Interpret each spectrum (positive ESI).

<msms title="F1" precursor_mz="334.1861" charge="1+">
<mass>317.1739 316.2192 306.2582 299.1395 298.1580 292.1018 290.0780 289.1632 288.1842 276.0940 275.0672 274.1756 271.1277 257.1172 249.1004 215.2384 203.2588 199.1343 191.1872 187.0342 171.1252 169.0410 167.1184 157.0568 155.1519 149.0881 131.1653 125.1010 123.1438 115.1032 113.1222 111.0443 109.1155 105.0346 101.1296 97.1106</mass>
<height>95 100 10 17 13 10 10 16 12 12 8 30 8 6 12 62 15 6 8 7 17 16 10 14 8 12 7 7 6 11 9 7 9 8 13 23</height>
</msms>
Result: Small ions: 167.1184 C9H15N2O+, 111.0443 C6H7O2+. tR 33.2 min.

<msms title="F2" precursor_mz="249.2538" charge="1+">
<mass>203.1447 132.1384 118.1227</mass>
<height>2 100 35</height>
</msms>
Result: Small ions: 132.1384 C7H18NO+, 118.1227 C6H16NO+. tR 33.3 min.

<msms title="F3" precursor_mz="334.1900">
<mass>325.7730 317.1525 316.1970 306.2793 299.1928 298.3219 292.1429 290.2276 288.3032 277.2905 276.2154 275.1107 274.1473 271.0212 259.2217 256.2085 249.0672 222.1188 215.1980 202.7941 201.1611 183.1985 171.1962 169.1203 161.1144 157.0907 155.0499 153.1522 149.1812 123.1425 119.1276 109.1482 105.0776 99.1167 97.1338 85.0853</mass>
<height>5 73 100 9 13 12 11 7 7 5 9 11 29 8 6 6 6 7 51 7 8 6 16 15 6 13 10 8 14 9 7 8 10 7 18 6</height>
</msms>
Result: Precursor loses C3H6 to 292.1429. Small ions: 99.1167 C7H15+. tR 33.3 min.

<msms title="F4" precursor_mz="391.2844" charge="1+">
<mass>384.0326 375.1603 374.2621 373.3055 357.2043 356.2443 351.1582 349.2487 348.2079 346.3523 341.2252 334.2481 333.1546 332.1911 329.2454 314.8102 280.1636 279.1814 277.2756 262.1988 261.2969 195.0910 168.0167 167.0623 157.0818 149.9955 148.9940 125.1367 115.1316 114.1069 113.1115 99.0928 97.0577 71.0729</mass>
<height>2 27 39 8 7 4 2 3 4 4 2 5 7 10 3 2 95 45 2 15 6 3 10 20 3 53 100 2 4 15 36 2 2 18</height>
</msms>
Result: The ion is C24H39O4+. This scan alone may not settle the call. Some main peaks are unassigned, so the spectrum may be mixed. tR 33.4 min.

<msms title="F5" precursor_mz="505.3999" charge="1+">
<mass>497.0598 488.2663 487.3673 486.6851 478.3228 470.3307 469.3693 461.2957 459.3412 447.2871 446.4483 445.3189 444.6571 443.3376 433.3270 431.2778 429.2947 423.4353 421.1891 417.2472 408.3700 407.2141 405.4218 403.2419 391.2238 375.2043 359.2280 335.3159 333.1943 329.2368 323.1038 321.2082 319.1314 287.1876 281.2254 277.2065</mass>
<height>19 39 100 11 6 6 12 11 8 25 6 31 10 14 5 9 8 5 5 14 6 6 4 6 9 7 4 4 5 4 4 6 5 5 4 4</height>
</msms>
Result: Best ion formula, uncertain: C30H53N2O4+. This scan alone may not settle the call. tR 33.5 min.

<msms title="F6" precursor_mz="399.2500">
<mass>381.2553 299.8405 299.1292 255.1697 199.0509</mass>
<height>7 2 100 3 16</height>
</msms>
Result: The ion is C18H40O7P+. This scan alone may not settle the call. Some main peaks are unassigned, so the spectrum may be mixed. tR 33.6 min.

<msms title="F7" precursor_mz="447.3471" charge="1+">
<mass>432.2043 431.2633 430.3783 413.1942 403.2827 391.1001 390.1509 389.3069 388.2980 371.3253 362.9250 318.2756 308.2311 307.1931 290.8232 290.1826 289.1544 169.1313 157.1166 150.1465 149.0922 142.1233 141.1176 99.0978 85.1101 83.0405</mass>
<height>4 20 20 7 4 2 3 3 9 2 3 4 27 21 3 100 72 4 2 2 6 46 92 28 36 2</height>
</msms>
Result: Best ion formula, uncertain: C28H47O4+. This scan alone may not settle the call. Some main peaks are unassigned, so the spectrum may be mixed. tR 33.7 min.

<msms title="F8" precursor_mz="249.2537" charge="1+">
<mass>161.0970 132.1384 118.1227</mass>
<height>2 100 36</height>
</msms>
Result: Small ions: 132.1384 C7H18NO+, 118.1227 C6H16NO+. tR 33.9 min.

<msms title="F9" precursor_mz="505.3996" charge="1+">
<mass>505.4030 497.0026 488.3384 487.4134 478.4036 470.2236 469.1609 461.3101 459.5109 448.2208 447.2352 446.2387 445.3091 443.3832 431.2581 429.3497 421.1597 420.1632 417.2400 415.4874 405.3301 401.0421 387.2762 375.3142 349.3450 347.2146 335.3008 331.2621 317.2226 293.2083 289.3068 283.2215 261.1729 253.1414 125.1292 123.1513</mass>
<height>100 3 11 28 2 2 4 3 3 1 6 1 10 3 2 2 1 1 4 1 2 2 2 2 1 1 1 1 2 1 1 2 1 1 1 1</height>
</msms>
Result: Best ion formula, uncertain: C30H53N2O4+. This scan alone may not settle the call. tR 34.0 min.

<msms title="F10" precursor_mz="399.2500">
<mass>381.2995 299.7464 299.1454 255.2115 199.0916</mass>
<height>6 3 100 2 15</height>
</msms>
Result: The ion is C18H40O7P+. This scan alone may not settle the call. Some main peaks are unassigned, so the spectrum may be mixed. tR 34.0 min.

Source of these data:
Mass spectrometer: LTQ Velos ETD
Method: LC-MS/MS lipidomics, positive mode
Run type: blank
Project: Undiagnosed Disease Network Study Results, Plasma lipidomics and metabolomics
